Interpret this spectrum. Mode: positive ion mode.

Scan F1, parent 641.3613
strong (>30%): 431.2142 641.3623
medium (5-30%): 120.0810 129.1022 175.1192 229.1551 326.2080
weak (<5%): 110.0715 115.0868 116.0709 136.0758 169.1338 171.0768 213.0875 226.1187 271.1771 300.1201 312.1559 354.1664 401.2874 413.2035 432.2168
Low-mass fragments fit 171.0768 C7H11N2O3+, 169.1338 C9H17N2O+, 116.0709 C5H10NO2+, 115.0868 C5H11N2O+, 110.0715 C5H8N3+. RT = 157 s

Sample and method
Sample origin: Paraburkholderia sp. GV072
Mass spectrometer: Q Exactive
Material: culture supernatant
Strain: Paraburkholderia sp. GV072
Method: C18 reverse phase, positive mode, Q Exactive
Extract: methanol-water (1:1)
Medium: R2A
Study: Populus trees 153 microbial isolates
Tags: Populus tree, Plant-microbiome
Accession: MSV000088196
